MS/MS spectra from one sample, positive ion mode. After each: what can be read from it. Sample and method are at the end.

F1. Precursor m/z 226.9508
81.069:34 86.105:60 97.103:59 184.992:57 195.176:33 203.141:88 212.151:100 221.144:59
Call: Likely inorganic or metal-containing ion. This scan alone may not settle the call. RT 427 s.

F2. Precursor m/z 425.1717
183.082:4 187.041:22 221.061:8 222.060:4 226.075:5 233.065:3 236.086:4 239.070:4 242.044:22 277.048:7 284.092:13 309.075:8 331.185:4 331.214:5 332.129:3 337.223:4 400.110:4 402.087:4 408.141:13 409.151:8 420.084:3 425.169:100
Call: Tentative formulas, best first: C15H29N4O8S+, score 0.15. RT 141 s.

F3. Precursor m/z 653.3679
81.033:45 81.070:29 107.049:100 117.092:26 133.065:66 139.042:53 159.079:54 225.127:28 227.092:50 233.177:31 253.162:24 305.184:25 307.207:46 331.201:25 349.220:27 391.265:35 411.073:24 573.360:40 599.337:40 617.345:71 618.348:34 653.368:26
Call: Mass differences fit 2 H2O to 617.345, 3 H2O to 599.337. Small ions: 81.070 C6H9+. Tentative formulas, best first: C33H53N2O11+, score 0.10. RT 309 s.

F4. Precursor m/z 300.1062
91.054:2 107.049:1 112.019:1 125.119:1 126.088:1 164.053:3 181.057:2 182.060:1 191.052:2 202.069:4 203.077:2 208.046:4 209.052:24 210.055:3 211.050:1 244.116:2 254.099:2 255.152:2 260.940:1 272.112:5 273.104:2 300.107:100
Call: Mass differences fit CO to 272.112. Tentative formulas, best first: C17H18NO2S+, score 0.58; C11H19NNaO7+, score 0.18. If right, neutral C17H17NO2S, [M+H]+. Under C17H18NO2S+: fragments: 272.112 C16H18NOS+, 254.099 C16H16NS+, 244.116 C15H18NS+, 202.069 C12H12NS+, 191.052 C11H11OS+, 182.060 C12H8NO+, 164.053 C9H10NS+, 107.049 C7H7O+, 91.054 C7H7+. RT 273 s.

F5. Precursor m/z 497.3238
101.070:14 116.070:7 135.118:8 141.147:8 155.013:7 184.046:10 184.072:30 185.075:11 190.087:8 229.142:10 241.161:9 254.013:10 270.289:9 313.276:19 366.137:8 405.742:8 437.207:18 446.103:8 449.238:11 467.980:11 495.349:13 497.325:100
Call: Small ions: 135.118 C10H15+, 116.070 C5H10NO2+. RT 359 s.

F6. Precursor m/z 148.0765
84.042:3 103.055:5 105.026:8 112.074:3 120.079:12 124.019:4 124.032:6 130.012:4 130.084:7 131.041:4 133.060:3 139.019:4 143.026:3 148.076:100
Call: Tentative composition C9H10NO+. RT 60 s.

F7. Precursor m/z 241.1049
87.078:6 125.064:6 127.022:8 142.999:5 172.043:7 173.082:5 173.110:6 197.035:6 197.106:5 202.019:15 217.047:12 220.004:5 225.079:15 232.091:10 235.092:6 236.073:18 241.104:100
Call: Tentative composition C10H18NaO5+. This ion alone may not settle the call. RT 161 s.

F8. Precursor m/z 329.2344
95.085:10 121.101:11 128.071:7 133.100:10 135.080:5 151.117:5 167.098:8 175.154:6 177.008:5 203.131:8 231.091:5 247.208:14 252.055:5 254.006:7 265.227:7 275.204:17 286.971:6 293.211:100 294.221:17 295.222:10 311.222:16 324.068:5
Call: Tentative composition C18H33O5+. RT 284 s.
Fragment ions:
- 95.085 C7H11+
- 121.101 C9H13+
- 133.100 C10H13+
- 135.080 C9H11O+
- 293.211 C18H29O3+
- 311.222 C18H31O4+

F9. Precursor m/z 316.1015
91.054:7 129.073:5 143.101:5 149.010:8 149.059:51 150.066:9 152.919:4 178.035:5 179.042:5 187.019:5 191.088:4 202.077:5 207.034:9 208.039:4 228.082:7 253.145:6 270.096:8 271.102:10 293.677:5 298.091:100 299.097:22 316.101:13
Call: Mass differences fit H2O to 298.091. Tentative formulas, best first: C17H18NO3S+, score 0.36. RT 239 s.

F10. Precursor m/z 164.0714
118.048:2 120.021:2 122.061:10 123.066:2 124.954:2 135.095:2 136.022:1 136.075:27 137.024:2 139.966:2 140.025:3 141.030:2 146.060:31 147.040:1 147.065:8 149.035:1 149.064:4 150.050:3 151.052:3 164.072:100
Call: Tentative composition C9H10NO2+. RT 210 s.
Fragment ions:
- 122.061 C7H8NO+
- 136.075 C8H10NO+
- 146.060 C9H8NO+
- 164.072 C9H10NO2+ (precursor)

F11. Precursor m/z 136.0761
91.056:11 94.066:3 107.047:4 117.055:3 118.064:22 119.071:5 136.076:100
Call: Tentative composition C8H10NO+. This scan alone may not settle the call. RT 173 s.

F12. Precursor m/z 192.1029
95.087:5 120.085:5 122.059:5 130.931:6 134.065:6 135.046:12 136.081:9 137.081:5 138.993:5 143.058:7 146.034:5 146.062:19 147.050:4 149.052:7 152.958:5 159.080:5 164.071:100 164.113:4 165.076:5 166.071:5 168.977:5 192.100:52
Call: Mass differences fit C2H4 to 164.071, C2H6O to 146.062. Tentative formulas, best first: C11H14NO2+, score 0.41. RT 211 s.

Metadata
Organism or sample type: Homo sapiens
Mass spectrometer: impact
Preparation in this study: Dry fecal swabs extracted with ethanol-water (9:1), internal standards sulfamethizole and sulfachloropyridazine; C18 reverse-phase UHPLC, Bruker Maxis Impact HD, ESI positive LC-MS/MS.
Run details: clinical group: healthy; material: feces; method: C18 reverse phase, ESI positive, Maxis Impact HD; extract: ethanol-water (9:1); time: day 24
Title: Malawi Legume Study
Keywords: Stool, metabolomics
